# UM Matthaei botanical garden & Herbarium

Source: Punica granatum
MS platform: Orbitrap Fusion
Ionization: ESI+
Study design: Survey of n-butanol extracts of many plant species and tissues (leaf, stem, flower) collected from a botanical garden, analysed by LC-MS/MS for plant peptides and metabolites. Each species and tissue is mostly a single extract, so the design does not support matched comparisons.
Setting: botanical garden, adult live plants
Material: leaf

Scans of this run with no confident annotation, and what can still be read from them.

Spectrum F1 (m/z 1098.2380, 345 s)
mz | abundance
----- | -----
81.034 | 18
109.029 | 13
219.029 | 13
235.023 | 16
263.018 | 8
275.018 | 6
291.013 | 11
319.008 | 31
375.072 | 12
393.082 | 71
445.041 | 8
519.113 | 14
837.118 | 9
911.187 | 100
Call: Tentative composition C49H48NO28+.
Peaks:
- 81.034 C5H5O+
- 109.029 C6H5O2+
- 219.029 C11H7O5+
- 235.023 C11H7O6+
- 263.018 C12H7O7+
- 275.018 C13H7O7+
- 291.013 C13H7O8+
- 375.072 C18H15O9+
- 393.082 C18H17O10+
- 445.041 C20H13O12+
- 519.113 C24H23O13+
- 911.187 C42H39O23+

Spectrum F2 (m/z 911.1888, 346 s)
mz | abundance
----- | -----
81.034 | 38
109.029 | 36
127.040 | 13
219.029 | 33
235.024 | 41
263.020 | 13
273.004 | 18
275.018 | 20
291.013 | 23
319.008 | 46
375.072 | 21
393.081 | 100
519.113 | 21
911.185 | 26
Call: Fragments with one fitting formula: 109.029 C6H5O2+, 81.034 C5H5O+.

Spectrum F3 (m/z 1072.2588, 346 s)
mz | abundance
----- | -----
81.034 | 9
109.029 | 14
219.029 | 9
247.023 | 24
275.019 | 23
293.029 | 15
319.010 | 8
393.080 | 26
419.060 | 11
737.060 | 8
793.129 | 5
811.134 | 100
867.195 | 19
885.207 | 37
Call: Fragments with one fitting formula: 109.029 C6H5O2+, 81.034 C5H5O+.

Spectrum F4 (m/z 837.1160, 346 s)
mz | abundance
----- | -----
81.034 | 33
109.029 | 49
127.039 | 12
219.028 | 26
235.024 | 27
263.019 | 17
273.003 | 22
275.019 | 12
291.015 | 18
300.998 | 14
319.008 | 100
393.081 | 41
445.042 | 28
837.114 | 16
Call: Fragments with one fitting formula: 109.029 C6H5O2+, 81.034 C5H5O+.

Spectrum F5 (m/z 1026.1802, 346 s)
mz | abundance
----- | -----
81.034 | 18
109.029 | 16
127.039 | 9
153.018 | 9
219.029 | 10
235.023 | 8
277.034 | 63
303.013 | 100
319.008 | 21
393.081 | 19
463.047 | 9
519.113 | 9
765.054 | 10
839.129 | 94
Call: Tentative composition C45H40NO27+.
Peaks:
- 81.034 C5H5O+
- 109.029 C6H5O2+
- 153.018 C7H5O4+
- 219.029 C11H7O5+
- 235.023 C11H7O6+
- 277.034 C13H9O7+
- 393.081 C18H17O10+
- 519.113 C24H23O13+
- 765.054 C34H21O21+
- 839.129 C38H31O22+

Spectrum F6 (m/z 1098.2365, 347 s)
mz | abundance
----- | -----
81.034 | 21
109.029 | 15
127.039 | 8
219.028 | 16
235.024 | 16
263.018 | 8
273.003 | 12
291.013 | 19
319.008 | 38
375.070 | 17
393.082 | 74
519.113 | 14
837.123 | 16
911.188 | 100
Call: Tentative composition C49H48NO28+.
Peaks:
- 81.034 C5H5O+
- 109.029 C6H5O2+
- 219.028 C11H7O5+
- 235.024 C11H7O6+
- 263.018 C12H7O7+
- 291.013 C13H7O8+
- 375.070 C18H15O9+
- 393.082 C18H17O10+
- 519.113 C24H23O13+
- 837.123 C31H33O27+
- 911.188 C42H39O23+

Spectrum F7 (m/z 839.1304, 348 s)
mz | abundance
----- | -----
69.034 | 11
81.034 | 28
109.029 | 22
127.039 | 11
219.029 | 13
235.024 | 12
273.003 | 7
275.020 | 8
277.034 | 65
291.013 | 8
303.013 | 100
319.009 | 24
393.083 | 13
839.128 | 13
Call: Ion C38H31O22+, likely [M+H]+ of C38H30O22; structure open.
Peaks:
- 69.034 C4H5O+
- 81.034 C5H5O+
- 109.029 C6H5O2+
- 219.029 C11H7O5+
- 235.024 C11H7O6+
- 275.020 C13H7O7+
- 277.034 C13H9O7+
- 291.013 C13H7O8+
- 393.083 C18H17O10+
- 839.128 precursor

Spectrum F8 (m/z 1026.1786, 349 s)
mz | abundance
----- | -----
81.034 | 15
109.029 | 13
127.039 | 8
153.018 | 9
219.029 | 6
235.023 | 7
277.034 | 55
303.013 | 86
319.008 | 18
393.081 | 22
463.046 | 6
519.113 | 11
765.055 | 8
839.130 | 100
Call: Tentative composition C45H40NO27+. Likely class: Tannins.
Peaks:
- 81.034 C5H5O+
- 109.029 C6H5O2+
- 153.018 C7H5O4+
- 219.029 C11H7O5+
- 235.023 C11H7O6+
- 277.034 C13H9O7+
- 393.081 C18H17O10+
- 519.113 C24H23O13+
- 765.055 C34H21O21+
- 839.130 C38H31O22+

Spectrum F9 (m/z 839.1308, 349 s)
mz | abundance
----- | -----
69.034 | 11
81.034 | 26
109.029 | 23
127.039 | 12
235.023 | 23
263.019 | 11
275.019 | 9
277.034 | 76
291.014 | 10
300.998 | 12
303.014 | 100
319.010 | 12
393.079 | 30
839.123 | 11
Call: Ion C38H31O22+, likely [M+H]+ of C38H30O22; structure open.
Peaks:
- 69.034 C4H5O+
- 81.034 C5H5O+
- 109.029 C6H5O2+
- 235.023 C11H7O6+
- 263.019 C12H7O7+
- 275.019 C13H7O7+
- 277.034 C13H9O7+
- 291.014 C13H7O8+
- 839.123 precursor

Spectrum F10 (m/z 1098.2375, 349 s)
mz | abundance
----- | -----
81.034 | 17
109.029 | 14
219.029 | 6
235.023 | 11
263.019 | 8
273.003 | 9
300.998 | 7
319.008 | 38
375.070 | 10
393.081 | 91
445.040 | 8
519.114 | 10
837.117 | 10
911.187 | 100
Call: Tentative composition C49H48NO28+.
Peaks:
- 81.034 C5H5O+
- 109.029 C6H5O2+
- 219.029 C11H7O5+
- 235.023 C11H7O6+
- 263.019 C12H7O7+
- 375.070 C18H15O9+
- 393.081 C18H17O10+
- 445.040 C20H13O12+
- 519.114 C24H23O13+
- 837.117 C38H29O22+
- 911.187 C42H39O23+

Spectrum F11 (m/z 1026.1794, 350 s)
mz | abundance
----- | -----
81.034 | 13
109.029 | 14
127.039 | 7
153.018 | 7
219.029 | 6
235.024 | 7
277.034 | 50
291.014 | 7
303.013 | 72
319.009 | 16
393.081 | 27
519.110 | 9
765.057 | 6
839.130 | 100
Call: Tentative composition C45H40NO27+.
Peaks:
- 81.034 C5H5O+
- 109.029 C6H5O2+
- 153.018 C7H5O4+
- 219.029 C11H7O5+
- 235.024 C11H7O6+
- 277.034 C13H9O7+
- 291.014 C13H7O8+
- 393.081 C18H17O10+
- 765.057 C34H21O21+
- 839.130 C38H31O22+

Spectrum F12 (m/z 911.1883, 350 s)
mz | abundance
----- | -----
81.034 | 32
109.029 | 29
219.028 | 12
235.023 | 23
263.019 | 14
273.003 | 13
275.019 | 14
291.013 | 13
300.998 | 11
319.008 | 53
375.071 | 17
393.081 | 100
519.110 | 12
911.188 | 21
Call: Fragments with one fitting formula: 109.029 C6H5O2+, 81.034 C5H5O+.

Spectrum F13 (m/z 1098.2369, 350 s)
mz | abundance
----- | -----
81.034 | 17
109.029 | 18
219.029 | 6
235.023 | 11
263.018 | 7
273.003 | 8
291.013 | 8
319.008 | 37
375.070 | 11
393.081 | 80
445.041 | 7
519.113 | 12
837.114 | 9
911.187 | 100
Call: Tentative composition C49H48NO28+.
Peaks:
- 81.034 C5H5O+
- 109.029 C6H5O2+
- 219.029 C11H7O5+
- 235.023 C11H7O6+
- 263.018 C12H7O7+
- 291.013 C13H7O8+
- 375.070 C18H15O9+
- 393.081 C18H17O10+
- 445.041 C20H13O12+
- 519.113 C24H23O13+
- 837.114 C38H29O22+
- 911.187 C42H39O23+

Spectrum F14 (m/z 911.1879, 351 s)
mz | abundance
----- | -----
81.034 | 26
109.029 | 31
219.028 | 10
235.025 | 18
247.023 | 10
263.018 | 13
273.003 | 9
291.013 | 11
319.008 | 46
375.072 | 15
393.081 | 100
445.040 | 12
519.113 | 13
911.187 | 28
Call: Fragments with one fitting formula: 109.029 C6H5O2+, 81.034 C5H5O+.

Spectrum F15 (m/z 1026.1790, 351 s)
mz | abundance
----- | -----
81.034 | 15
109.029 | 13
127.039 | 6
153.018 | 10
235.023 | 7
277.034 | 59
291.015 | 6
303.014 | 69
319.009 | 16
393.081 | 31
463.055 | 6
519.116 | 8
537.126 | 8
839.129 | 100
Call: Tentative composition C45H40NO27+.
Peaks:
- 81.034 C5H5O+
- 109.029 C6H5O2+
- 153.018 C7H5O4+
- 235.023 C11H7O6+
- 277.034 C13H9O7+
- 393.081 C18H17O10+
- 839.129 C38H31O22+

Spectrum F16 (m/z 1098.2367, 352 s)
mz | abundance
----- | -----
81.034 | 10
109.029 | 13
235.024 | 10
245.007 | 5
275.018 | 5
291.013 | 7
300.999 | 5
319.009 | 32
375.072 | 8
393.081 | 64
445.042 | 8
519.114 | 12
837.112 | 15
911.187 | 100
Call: Tentative composition C49H48NO28+.
Peaks:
- 81.034 C5H5O+
- 109.029 C6H5O2+
- 235.024 C11H7O6+
- 275.018 C13H7O7+
- 291.013 C13H7O8+
- 375.072 C18H15O9+
- 393.081 C18H17O10+
- 445.042 C20H13O12+
- 519.114 C24H23O13+
- 837.112 C38H29O22+
- 911.187 C42H39O23+

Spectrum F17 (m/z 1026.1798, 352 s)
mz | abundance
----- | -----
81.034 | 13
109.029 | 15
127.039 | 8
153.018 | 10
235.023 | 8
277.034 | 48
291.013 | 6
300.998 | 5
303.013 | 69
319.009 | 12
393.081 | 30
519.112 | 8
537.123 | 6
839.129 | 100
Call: Tentative composition C45H40NO27+.
Peaks:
- 81.034 C5H5O+
- 109.029 C6H5O2+
- 153.018 C7H5O4+
- 235.023 C11H7O6+
- 277.034 C13H9O7+
- 291.013 C13H7O8+
- 393.081 C18H17O10+
- 839.129 C38H31O22+

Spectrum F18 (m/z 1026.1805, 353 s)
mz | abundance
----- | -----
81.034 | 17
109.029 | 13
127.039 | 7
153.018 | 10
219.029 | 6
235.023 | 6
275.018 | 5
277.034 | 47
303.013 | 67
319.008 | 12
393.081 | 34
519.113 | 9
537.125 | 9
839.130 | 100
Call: Tentative composition C45H40NO27+. Likely class: Tannins.
Peaks:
- 81.034 C5H5O+
- 109.029 C6H5O2+
- 153.018 C7H5O4+
- 219.029 C11H7O5+
- 235.023 C11H7O6+
- 275.018 C13H7O7+
- 277.034 C13H9O7+
- 393.081 C18H17O10+
- 519.113 C24H23O13+
- 839.130 C38H31O22+

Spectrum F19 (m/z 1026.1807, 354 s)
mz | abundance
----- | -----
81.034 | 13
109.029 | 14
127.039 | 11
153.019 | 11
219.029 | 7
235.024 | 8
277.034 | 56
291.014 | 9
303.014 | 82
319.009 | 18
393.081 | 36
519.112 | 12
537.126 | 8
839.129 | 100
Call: Tentative composition C45H40NO27+.
Peaks:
- 81.034 C5H5O+
- 109.029 C6H5O2+
- 153.019 C7H5O4+
- 219.029 C11H7O5+
- 235.024 C11H7O6+
- 277.034 C13H9O7+
- 291.014 C13H7O8+
- 393.081 C18H17O10+
- 519.112 C24H23O13+
- 839.129 C38H31O22+

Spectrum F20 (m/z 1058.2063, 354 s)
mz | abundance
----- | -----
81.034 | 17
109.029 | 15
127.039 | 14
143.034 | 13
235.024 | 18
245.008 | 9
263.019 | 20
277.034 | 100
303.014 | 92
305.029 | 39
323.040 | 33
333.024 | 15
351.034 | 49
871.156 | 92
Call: Ion C46H44NO28+, likely [M+NH4]+ of C46H40O28; structure open.
Peaks:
- 81.034 C5H5O+
- 109.029 C6H5O2+
- 143.034 C6H7O4+
- 235.024 C11H7O6+
- 263.019 C12H7O7+
- 277.034 C13H9O7+
- 305.029 C14H9O8+
- 323.040 C14H11O9+
- 333.024 C15H9O9+
- 351.034 C15H11O10+
- 871.156 C39H35O23+

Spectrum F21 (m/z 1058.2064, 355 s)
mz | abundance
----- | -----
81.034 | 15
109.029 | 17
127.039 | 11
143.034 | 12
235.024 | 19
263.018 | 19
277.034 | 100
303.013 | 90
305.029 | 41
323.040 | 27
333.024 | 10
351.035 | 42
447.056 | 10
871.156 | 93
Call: Ion C46H44NO28+, likely [M+NH4]+ of C46H40O28; structure open.
Peaks:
- 81.034 C5H5O+
- 109.029 C6H5O2+
- 143.034 C6H7O4+
- 235.024 C11H7O6+
- 263.018 C12H7O7+
- 277.034 C13H9O7+
- 305.029 C14H9O8+
- 323.040 C14H11O9+
- 333.024 C15H9O9+
- 351.035 C15H11O10+
- 447.056 C20H15O12+
- 871.156 C39H35O23+

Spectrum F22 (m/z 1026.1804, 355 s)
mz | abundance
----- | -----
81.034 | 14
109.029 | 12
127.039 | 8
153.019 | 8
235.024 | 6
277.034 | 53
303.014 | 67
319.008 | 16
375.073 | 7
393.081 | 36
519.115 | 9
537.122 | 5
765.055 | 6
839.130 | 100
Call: Tentative composition C45H40NO27+.
Peaks:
- 81.034 C5H5O+
- 109.029 C6H5O2+
- 153.019 C7H5O4+
- 235.024 C11H7O6+
- 277.034 C13H9O7+
- 375.073 C18H15O9+
- 393.081 C18H17O10+
- 519.115 C24H23O13+
- 765.055 C34H21O21+
- 839.130 C38H31O22+

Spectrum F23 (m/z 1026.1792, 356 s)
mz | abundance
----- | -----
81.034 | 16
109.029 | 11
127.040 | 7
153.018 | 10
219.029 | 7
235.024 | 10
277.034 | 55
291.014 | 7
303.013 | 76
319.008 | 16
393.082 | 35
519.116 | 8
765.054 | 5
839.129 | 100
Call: Tentative composition C45H40NO27+.
Peaks:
- 81.034 C5H5O+
- 109.029 C6H5O2+
- 153.018 C7H5O4+
- 219.029 C11H7O5+
- 235.024 C11H7O6+
- 277.034 C13H9O7+
- 291.014 C13H7O8+
- 393.082 C18H17O10+
- 765.054 C34H21O21+
- 839.129 C38H31O22+

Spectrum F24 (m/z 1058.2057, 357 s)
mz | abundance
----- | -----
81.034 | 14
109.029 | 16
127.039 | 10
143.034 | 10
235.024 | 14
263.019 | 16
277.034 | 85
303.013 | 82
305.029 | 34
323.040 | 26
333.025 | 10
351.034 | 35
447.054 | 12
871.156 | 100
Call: Ion C46H44NO28+, likely [M+NH4]+ of C46H40O28; structure open.
Peaks:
- 81.034 C5H5O+
- 109.029 C6H5O2+
- 143.034 C6H7O4+
- 235.024 C11H7O6+
- 263.019 C12H7O7+
- 277.034 C13H9O7+
- 305.029 C14H9O8+
- 323.040 C14H11O9+
- 333.025 C15H9O9+
- 351.034 C15H11O10+
- 447.054 C20H15O12+
- 871.156 C39H35O23+

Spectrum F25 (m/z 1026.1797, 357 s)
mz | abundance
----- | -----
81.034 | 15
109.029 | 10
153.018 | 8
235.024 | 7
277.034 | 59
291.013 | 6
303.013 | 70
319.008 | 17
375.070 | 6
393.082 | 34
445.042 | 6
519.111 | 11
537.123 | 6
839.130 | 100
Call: Tentative composition C45H40NO27+.
Peaks:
- 81.034 C5H5O+
- 109.029 C6H5O2+
- 153.018 C7H5O4+
- 235.024 C11H7O6+
- 277.034 C13H9O7+
- 291.013 C13H7O8+
- 375.070 C18H15O9+
- 393.082 C18H17O10+
- 445.042 C20H13O12+
- 839.130 C38H31O22+

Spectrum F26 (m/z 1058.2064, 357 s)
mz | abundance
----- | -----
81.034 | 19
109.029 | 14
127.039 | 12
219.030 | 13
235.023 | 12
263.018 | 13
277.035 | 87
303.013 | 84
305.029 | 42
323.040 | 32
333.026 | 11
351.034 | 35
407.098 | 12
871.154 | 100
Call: Ion C46H44NO28+, likely [M+NH4]+ of C46H40O28; structure open.
Peaks:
- 81.034 C5H5O+
- 109.029 C6H5O2+
- 219.030 C11H7O5+
- 235.023 C11H7O6+
- 263.018 C12H7O7+
- 277.035 C13H9O7+
- 305.029 C14H9O8+
- 323.040 C14H11O9+
- 333.026 C15H9O9+
- 351.034 C15H11O10+
- 407.098 C19H19O10+
- 871.154 C39H35O23+

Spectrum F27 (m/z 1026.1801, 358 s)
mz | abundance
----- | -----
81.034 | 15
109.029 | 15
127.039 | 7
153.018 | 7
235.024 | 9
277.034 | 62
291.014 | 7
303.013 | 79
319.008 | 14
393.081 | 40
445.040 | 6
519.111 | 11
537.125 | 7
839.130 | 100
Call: Tentative composition C45H40NO27+. Likely class: Tannins.
Peaks:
- 81.034 C5H5O+
- 109.029 C6H5O2+
- 153.018 C7H5O4+
- 235.024 C11H7O6+
- 277.034 C13H9O7+
- 291.014 C13H7O8+
- 393.081 C18H17O10+
- 445.040 C20H13O12+
- 839.130 C38H31O22+

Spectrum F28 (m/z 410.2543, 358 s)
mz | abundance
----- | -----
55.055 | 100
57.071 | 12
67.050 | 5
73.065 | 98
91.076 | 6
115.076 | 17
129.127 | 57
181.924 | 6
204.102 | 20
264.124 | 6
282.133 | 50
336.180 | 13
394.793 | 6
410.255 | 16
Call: Ion C22H36NO6+, likely [M+H]+ of C22H35NO6; structure open.
Peaks:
- 55.055 C4H7+
- 57.071 C4H9+
- 73.065 C4H9O+
- 91.076 C4H11O2+
- 115.076 C6H11O2+
- 129.127 C8H17O+
- 204.102 C12H14NO2+
- 264.124 C14H18NO4+
- 282.133 C14H20NO5+
- 336.180 C18H26NO5+ (C4H10O lost)
- 410.255 precursor

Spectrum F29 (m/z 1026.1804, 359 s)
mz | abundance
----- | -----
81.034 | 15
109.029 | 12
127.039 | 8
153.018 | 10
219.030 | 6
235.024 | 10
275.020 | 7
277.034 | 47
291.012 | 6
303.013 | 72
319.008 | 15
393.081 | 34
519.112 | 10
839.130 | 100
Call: Tentative composition C45H40NO27+.
Peaks:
- 81.034 C5H5O+
- 109.029 C6H5O2+
- 153.018 C7H5O4+
- 219.030 C11H7O5+
- 235.024 C11H7O6+
- 275.020 C13H7O7+
- 277.034 C13H9O7+
- 393.081 C18H17O10+
- 519.112 C24H23O13+
- 839.130 C38H31O22+
